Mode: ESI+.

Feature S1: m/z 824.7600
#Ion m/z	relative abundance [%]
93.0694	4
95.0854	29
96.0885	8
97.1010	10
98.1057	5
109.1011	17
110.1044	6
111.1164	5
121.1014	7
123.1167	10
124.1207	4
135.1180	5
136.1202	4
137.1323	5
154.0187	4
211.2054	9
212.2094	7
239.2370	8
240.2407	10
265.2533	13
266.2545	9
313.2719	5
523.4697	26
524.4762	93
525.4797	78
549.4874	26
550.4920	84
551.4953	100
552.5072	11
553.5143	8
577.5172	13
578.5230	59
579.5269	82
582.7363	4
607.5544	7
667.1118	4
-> Tentative composition C51H100NO6+. What was isolated is the M+2 isotope of that ion. tR 27.6 min.

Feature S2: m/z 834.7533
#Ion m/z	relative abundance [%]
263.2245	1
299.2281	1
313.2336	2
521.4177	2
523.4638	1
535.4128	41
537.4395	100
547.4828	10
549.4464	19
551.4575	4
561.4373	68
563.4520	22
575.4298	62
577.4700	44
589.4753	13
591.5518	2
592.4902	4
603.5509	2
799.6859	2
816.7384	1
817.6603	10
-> Tentative composition C52H100NO6+. tR 27.5 min.

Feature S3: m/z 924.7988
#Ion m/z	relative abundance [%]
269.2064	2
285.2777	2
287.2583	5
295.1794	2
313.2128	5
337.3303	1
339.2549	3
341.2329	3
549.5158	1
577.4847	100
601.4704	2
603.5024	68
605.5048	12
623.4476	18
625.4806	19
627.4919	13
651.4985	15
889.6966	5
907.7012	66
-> Tentative composition C59H106NO6+. tR 27.6 min.

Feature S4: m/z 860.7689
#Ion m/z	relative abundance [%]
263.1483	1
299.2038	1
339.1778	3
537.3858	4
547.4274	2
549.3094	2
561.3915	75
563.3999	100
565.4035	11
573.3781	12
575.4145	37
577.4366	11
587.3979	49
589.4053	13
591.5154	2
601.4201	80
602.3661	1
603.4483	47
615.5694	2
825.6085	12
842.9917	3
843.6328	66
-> Tentative composition C54H102NO6+. Much of the strong signal is not assigned to this ion. tR 27.5 min.

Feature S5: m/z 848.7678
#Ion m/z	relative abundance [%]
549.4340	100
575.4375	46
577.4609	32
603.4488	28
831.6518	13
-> Tentative composition C53H102NO6+. Much of the strong signal is not assigned to this ion. tR 27.5 min.

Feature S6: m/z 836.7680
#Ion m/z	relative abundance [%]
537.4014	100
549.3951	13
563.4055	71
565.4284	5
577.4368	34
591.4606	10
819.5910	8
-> The ion is C52H102NO6+. A better scan would help confirm this. Much of the strong signal is not assigned to this ion. tR 27.8 min.

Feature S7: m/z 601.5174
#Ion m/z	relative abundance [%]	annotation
91.0539	3	C7H7+
93.0696	13	C7H9+
95.0853	54	C7H11+
97.1010	18	C7H13+
99.0802	2	C6H11O+
105.0698	4	C8H9+
107.0854	12	C8H11+
109.1011	36	C8H13+
111.0803	3	C7H11O+
111.1167	8	C8H15+
119.0856	5	C9H11+
121.1012	28	C9H13+
123.1168	19	C9H15+
125.0962	3	C8H13O+
133.1012	8	C10H13+
135.1169	26	C10H15+
137.1325	11	C10H17+
139.1118	3	C9H15O+
147.1169	7	C11H15+
149.1325	15	C11H17+
151.1483	6	C11H19+
153.1274	4	C10H17O+
161.1325	7	C12H17+
163.1482	9	C12H19+
165.1638	4	C12H21+
175.1482	7	C13H19+
177.1641	3	C13H21+
189.1639	3	C14H21+
245.2265	7	C18H29+
247.2421	9	C18H31+
263.2372	21	C18H31O+
265.2526	14	C18H33O+
339.2902	2	C21H39O3+
527.4822	5	C36H63O2+ (loss of C3H6O2)
545.4932	10	C36H65O3+ (loss of C3H4O)
601.5195	100	C39H69O4+ precursor
-> Tentative composition C39H69O4+. Estimated probability 0.85. tR 27.7 min.

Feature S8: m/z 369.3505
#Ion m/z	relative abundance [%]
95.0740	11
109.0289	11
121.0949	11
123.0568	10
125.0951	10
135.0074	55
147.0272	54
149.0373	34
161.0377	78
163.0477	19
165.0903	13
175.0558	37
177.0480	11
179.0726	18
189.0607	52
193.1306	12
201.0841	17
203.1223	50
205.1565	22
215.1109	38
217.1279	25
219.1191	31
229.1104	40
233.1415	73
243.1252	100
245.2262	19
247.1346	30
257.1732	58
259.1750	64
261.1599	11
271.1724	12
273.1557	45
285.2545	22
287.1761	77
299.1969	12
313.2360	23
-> The ion is C27H45+. A better scan would help confirm this. Much of the strong signal is not assigned to this ion. tR 27.5 min.

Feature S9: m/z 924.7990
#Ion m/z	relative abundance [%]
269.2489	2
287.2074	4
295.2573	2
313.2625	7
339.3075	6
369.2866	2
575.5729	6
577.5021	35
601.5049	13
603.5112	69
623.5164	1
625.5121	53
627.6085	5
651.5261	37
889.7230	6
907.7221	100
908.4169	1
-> Tentative composition C59H106NO6+. Much of the strong signal is not assigned to this ion. tR 27.5 min.

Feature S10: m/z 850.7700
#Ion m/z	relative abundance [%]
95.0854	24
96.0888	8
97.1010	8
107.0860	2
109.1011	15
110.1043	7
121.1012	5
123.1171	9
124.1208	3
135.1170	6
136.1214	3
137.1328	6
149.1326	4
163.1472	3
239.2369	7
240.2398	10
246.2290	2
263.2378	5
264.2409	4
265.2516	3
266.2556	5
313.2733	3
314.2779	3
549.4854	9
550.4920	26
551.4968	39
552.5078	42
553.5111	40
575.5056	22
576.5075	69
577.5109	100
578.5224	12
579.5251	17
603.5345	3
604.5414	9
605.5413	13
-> By mass alone: 137.1328 C10H17+, 135.1170 C10H15+, 123.1171 C9H15+, 109.1011 C8H13+, 97.1010 C7H13+, 95.0854 C7H11+. Formula: undetermined. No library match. tR 27.7 min.

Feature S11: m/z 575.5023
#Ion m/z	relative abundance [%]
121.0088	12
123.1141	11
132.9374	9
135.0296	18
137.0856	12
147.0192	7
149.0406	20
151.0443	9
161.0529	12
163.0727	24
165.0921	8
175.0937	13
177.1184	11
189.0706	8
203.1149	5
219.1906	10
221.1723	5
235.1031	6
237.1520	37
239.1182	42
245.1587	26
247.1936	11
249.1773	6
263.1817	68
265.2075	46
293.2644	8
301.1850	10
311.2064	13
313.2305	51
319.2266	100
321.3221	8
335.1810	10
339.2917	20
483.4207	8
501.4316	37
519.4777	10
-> Tentative composition C37H67O4+. Much of the strong signal is not assigned to this ion. tR 27.6 min.

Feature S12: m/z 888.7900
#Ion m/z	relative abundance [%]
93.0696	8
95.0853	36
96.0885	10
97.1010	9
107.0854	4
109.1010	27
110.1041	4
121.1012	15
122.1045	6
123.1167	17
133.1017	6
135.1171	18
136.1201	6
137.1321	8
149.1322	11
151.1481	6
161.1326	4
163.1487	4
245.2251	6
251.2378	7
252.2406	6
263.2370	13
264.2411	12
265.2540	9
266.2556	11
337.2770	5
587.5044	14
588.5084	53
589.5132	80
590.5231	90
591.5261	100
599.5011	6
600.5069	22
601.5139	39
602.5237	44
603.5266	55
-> The ion is C56H104NO6+. What was isolated is the M+2 isotope of that ion. tR 27.4 min.

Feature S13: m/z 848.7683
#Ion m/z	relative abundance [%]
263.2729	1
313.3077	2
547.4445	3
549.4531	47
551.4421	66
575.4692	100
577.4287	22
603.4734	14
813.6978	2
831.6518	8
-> The ion is C53H102NO6+. A better scan would help confirm this. Much of the strong signal is not assigned to this ion. tR 27.7 min.

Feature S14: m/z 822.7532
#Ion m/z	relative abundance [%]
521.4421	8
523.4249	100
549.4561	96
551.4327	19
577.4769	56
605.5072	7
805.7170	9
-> Tentative composition C51H100NO6+. A better scan would help confirm this. Much of the strong signal is not assigned to this ion. tR 27.7 min.

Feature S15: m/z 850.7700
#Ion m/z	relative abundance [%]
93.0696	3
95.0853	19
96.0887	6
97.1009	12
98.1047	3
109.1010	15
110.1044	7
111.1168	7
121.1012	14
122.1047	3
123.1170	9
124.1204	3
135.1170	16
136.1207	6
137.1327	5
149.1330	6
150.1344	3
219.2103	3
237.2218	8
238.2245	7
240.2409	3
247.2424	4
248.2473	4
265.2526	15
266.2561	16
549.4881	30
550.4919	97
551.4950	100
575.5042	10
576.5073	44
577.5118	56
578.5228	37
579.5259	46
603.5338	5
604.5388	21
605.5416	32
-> By mass alone: 149.1330 C11H17+, 135.1170 C10H15+, 123.1170 C9H15+, 121.1012 C9H13+, 111.1168 C8H15+, 109.1010 C8H13+, 97.1009 C7H13+, 95.0853 C7H11+. Formula: undetermined. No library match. tR 27.6 min.

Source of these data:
Organism or sample type: Homo sapiens
Acquired on: LTQ Velos ETD
Sample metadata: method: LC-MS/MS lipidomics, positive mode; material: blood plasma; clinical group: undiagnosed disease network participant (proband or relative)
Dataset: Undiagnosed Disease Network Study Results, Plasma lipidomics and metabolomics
